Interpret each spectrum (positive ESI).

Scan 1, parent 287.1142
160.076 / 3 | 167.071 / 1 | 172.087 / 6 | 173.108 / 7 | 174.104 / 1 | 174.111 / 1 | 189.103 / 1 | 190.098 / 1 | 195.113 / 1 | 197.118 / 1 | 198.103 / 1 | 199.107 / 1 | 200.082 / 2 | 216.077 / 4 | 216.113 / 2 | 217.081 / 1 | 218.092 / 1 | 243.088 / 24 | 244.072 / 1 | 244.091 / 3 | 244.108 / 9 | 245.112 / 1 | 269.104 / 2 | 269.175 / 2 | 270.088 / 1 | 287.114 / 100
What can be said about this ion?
[M+H]+ of C14H14N4O3, probably 10-(2-hydroxyethyl)-7,8-dimethylbenzo[g]pteridine-2,4-dione, Cc1cc2nc3c(=O)[nH]c(=O)nc-3n(CCO)c2cc1C. Likely class: Pteridines and derivatives. Eluted at 155 s.
Annotated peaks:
- m/z 160.076 C10H10NO+
- m/z 172.087 C10H10N3+
- m/z 173.108 C11H13N2+
- m/z 198.103 C12H12N3+ (loss of C2H3NO3)
- m/z 200.082 C11H10N3O+ (loss of C3H5NO2)
- m/z 216.077 C11H10N3O2+ (loss of C3H5NO)
- m/z 216.113 C12H14N3O+ (loss of C2HNO2)
- m/z 243.088 C12H11N4O2+ (loss of C2H4O)
- m/z 244.108 C13H14N3O2+ (loss of HNCO)
- m/z 269.104 C14H13N4O2+ (loss of H2O)
- m/z 270.088 C14H12N3O3+ (loss of NH3)
- m/z 287.114 C14H15N4O3+ (precursor)
Structure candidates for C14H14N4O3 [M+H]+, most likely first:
- 72% 10-(2-hydroxyethyl)-7,8-dimethylbenzo[g]pteridine-2,4-dione, Cc1cc2nc3c(=O)[nH]c(=O)nc-3n(CCO)c2cc1C
- 28% not listed

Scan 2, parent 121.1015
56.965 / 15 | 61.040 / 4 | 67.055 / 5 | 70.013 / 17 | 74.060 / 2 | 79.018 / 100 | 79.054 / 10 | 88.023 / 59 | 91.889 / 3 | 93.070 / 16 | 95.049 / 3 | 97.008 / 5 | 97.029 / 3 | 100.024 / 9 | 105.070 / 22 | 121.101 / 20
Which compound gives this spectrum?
Composition C9H13+; not identified further. Possibly formed in the source. Some main peaks are unassigned, so the spectrum may be mixed. Eluted at 157 s.

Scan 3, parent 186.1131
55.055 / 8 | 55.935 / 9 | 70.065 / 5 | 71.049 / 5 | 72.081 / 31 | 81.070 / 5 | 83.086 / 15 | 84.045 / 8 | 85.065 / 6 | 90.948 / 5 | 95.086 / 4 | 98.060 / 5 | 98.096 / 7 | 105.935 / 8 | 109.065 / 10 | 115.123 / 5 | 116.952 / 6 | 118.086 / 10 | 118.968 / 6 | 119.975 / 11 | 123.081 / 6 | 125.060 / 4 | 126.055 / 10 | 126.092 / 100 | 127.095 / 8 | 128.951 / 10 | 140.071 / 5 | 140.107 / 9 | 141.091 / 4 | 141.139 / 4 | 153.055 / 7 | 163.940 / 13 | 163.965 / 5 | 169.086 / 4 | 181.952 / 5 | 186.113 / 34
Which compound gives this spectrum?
Ion C9H16NO3+, likely [M+H]+ of C9H15NO3; structure open. This scan alone may not settle the call. Eluted at 157 s.
Annotated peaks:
- m/z 55.055 C4H7+
- m/z 70.065 C4H8N+
- m/z 71.049 C4H7O+
- m/z 72.081 C4H10N+
- m/z 81.070 C6H9+
- m/z 83.086 C6H11+
- m/z 84.045 C4H6NO+
- m/z 85.065 C5H9O+
- m/z 95.086 C7H11+ (loss of C2H5NO3)
- m/z 98.060 C5H8NO+ (loss of C4H8O2)
- m/z 98.096 C6H12N+ (loss of C3H4O3)
- m/z 109.065 C7H9O+ (loss of C2H7NO2)
- m/z 118.086 C5H12NO2+ (loss of C4H4O)
- m/z 123.081 C8H11O+ (loss of CH5NO2)
- m/z 125.060 C7H9O2+ (loss of C2H7NO)
- m/z 126.055 C6H8NO2+ (loss of C3H8O)
- m/z 126.092 C7H12NO+ (loss of C2H4O2)
- m/z 140.071 C7H10NO2+ (loss of C2H6O)
- m/z 140.107 C8H14NO+ (loss of CH2O2)
- m/z 141.091 C8H13O2+ (loss of CH3NO)
- m/z 169.086 C9H13O3+ (loss of NH3)
- m/z 186.113 C9H16NO3+ (precursor)
Structure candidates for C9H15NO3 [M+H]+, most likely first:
- 10% 2-[[(E)-but-2-enoyl]amino]pentanoic acid, CC=CC(=O)NC(CCC)C(=O)O
- 90% not listed

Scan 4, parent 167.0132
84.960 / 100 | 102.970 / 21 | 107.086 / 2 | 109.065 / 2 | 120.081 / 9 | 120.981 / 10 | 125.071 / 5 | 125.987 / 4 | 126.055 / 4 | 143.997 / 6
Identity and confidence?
Likely inorganic or metal-containing ion. Eluted at 158 s.

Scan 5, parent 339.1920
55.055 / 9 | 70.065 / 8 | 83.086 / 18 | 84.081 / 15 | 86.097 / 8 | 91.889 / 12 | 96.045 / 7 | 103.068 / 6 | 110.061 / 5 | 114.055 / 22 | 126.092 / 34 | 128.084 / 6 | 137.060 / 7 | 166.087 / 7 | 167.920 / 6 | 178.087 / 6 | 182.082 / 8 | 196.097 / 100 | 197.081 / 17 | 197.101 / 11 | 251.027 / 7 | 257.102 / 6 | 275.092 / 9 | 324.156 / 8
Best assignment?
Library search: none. Formula candidates: C17H27N2O5+ 0.23. Small ions: 166.087 C9H12NO2+, 137.060 C8H9O2+, 126.092 C7H12NO+, 114.055 C5H8NO2+, 110.061 C6H8NO+, 96.045 C5H6NO+, 86.097 C5H12N+, 84.081 C5H10N+, 83.086 C6H11+, 70.065 C4H8N+, 55.055 C4H7+. Often a marker: 84.081 (lysine or pipecolate immonium); isomers are possible. Eluted at 158 s.

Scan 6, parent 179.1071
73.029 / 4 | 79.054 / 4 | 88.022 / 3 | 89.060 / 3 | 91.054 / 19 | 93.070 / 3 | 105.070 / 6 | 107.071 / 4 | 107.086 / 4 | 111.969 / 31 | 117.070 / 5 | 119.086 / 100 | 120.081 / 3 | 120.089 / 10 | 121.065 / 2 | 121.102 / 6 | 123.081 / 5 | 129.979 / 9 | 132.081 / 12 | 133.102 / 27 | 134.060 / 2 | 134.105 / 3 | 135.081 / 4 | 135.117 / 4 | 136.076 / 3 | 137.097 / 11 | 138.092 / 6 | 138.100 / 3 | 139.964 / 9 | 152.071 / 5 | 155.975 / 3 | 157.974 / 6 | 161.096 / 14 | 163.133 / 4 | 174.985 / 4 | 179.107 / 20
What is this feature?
Ion C11H15O2+, likely [M+H]+ of C11H14O2; structure open. Eluted at 159 s.
Annotated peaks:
- m/z 73.029 C3H5O2+
- m/z 91.054 C7H7+ (loss of C4H8O2)
- m/z 105.070 C8H9+ (loss of C3H6O2)
- m/z 107.086 C8H11+ (loss of C3H4O2)
- m/z 117.070 C9H9+ (loss of C2H6O2)
- m/z 119.086 C9H11+ (loss of C2H4O2)
- m/z 121.102 C9H13+ (loss of C2H2O2)
- m/z 123.081 C8H11O+ (loss of C3H4O)
- m/z 133.102 C10H13+ (loss of CH2O2)
- m/z 135.081 C9H11O+ (loss of C2H4O)
- m/z 135.117 C10H15+ (loss of CO2)
- m/z 137.097 C9H13O+ (loss of C2H2O)
- m/z 161.096 C11H13O+ (loss of H2O)
- m/z 179.107 C11H15O2+ (precursor)

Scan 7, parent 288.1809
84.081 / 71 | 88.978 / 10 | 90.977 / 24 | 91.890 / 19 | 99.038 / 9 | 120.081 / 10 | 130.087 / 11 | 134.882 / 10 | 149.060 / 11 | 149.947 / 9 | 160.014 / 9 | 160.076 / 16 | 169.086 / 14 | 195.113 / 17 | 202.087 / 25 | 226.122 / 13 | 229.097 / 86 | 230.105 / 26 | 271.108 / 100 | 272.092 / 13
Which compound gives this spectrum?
Tentative composition C14H26NO5+. This scan alone may not settle the call. Some main peaks are unassigned, so the spectrum may be mixed. Eluted at 159 s.

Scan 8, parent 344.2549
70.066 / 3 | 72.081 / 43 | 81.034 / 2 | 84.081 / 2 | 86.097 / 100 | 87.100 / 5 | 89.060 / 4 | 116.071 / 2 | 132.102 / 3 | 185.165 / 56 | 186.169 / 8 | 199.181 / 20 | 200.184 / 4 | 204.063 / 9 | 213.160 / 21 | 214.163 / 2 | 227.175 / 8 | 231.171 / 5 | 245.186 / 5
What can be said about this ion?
[M+H]+ of C17H33N3O4; a weak lead is Val-Leu-Ile, CCC(C)C(NC(=O)C(CC(C)C)NC(=O)C(N)C(C)C)C(=O)O or something close to it. Likely class: Polypeptides. Eluted at 161 s.
Annotated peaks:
- m/z 72.081 C4H10N+
- m/z 86.097 C5H12N+
- m/z 185.165 C10H21N2O+
- m/z 199.181 C11H23N2O+
- m/z 213.160 C11H21N2O2+
- m/z 227.175 C12H23N2O2+
- m/z 231.171 C11H23N2O3+
- m/z 245.186 C12H25N2O3+ (loss of C5H9NO)

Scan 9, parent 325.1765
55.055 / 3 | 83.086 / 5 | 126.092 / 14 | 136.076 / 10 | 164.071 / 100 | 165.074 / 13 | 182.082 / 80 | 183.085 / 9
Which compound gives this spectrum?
Tentative composition C16H25N2O5+. The call may need more than this one scan. Eluted at 162 s.
Annotated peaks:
- m/z 83.086 C6H11+
- m/z 126.092 C7H12NO+
- m/z 136.076 C8H10NO+
- m/z 164.071 C9H10NO2+
- m/z 182.082 C9H12NO3+

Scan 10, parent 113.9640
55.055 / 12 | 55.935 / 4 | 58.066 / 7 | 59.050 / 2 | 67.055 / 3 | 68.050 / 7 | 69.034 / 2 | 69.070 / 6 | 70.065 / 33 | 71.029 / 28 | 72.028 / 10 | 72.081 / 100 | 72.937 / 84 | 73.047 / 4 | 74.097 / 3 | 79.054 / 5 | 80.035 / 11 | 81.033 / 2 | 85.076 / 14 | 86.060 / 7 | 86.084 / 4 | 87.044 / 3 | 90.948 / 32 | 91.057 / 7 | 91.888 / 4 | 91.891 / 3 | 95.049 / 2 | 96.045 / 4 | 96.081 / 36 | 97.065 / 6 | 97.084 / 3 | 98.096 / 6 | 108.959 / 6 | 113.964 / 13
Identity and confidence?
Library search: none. No formula scored well. Eluted at 163 s.

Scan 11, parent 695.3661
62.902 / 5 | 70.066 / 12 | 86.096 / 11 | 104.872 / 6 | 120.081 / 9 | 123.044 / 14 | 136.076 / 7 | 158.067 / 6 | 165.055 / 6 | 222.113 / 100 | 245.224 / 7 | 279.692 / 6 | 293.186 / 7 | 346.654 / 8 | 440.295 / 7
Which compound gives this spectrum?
[M+H]+ of C37H50N4O9; a weak lead is NCCCN(CCCCN(CCCNC(=O)CCc1ccc(O)c(O)c1)C(=O)CCc1ccc(O)c(O)c1)C(=O)CCc1ccc(O)c(O)c1 or something close to it. Eluted at 163 s.
Annotated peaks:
- m/z 70.066 C4H8N+
- m/z 86.096 C5H12N+
- m/z 120.081 C8H10N+
- m/z 123.044 C7H7O2+
- m/z 136.076 C8H10NO+
- m/z 165.055 C9H9O3+
- m/z 222.113 C12H16NO3+
- m/z 293.186 C16H25N2O3+
- m/z 440.295 C31H38NO+
Structure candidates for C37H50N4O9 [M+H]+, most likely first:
- 21% NCCCN(CCCCN(CCCNC(=O)CCc1ccc(O)c(O)c1)C(=O)CCc1ccc(O)c(O)c1)C(=O)CCc1ccc(O)c(O)c1
- 12% O=C(CCc1ccc(O)c(O)c1)NCCCNCCCCN(CCCNC(=O)CCc1ccc(O)c(O)c1)C(=O)CCc1ccc(O)c(O)c1 (in silico)
- 4% NCCCNCCCCNCCC(C(=O)CCc1ccc(O)c(O)c1)N(C(=O)CCc1ccc(O)c(O)c1)C(=O)CCc1ccc(O)c(O)c1
- 63% not listed

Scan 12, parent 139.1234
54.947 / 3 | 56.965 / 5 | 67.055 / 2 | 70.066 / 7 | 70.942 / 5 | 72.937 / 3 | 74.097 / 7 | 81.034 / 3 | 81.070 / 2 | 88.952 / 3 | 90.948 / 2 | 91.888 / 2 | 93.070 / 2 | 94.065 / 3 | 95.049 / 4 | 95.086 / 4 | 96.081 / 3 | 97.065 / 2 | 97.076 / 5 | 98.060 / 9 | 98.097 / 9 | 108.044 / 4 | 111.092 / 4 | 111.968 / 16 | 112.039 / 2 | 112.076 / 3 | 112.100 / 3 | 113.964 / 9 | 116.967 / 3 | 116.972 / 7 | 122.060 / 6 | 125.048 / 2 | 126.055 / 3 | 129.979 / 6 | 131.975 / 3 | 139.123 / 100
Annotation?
Tentative composition C8H15N2+. The call may need more than this one scan. Eluted at 164 s.

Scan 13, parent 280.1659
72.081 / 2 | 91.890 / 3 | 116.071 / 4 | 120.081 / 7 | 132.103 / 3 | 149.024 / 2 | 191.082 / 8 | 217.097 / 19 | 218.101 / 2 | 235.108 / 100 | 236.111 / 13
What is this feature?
Tentative composition C14H22N3O3+. Eluted at 166 s.
Annotated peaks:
- m/z 120.081 C8H10N+
- m/z 191.082 C10H11N2O2+ (loss of C4H11NO)
- m/z 217.097 C12H13N2O2+ (loss of C2H9NO)
- m/z 235.108 C12H15N2O3+ (loss of C2H7N)

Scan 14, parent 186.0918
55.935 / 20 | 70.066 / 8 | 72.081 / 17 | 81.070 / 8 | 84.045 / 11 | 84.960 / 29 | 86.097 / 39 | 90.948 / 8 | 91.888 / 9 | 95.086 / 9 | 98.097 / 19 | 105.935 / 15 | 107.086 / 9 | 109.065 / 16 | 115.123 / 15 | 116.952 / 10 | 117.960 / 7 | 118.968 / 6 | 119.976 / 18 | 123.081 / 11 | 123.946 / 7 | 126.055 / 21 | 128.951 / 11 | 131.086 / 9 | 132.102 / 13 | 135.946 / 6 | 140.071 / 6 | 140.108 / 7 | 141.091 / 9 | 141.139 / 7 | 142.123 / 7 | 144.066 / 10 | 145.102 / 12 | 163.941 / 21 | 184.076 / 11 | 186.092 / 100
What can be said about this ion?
Composition C12H12NO+; not identified further. Possibly formed in the source. Eluted at 167 s.

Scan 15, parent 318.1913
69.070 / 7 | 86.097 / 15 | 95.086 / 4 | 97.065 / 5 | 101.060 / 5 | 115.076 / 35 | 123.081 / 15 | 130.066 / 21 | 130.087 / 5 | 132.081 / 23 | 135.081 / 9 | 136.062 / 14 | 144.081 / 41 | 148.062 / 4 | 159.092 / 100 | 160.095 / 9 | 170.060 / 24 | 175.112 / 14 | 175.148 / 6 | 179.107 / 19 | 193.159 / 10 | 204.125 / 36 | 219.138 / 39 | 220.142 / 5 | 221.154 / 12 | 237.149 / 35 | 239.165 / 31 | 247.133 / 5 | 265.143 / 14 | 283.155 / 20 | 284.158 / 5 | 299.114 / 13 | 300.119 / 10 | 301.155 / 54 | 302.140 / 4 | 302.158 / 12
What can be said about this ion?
Tentative composition C15H28NO6+. The call may need more than this one scan. Eluted at 168 s.
Annotated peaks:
- m/z 69.070 C5H9+
- m/z 95.086 C7H11+
- m/z 97.065 C6H9O+
- m/z 101.060 C5H9O2+
- m/z 115.076 C6H11O2+
- m/z 123.081 C8H11O+
- m/z 135.081 C9H11O+
- m/z 170.060 C11H8NO+
- m/z 175.112 C12H15O+
- m/z 175.148 C13H19+
- m/z 193.159 C13H21O+
- m/z 219.138 C14H19O2+ (loss of CH9NO4)
- m/z 221.154 C14H21O2+ (loss of CH7NO4)
- m/z 237.149 C14H21O3+ (loss of CH7NO3)
- m/z 239.165 C14H23O3+ (loss of CH5NO3)
- m/z 247.133 C15H19O3+ (loss of H9NO3)
- m/z 265.143 C15H21O4+ (loss of 2 H2O + NH3)
- m/z 283.155 C15H23O5+ (loss of H2O + NH3)

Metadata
Species: Homo sapiens
Acquired on: Q Exactive
Preparation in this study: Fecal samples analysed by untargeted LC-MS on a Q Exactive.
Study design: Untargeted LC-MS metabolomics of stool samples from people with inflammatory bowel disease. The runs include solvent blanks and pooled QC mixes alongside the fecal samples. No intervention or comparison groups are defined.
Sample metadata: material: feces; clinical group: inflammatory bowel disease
Dataset: IBD Stool Samples Metabolomics
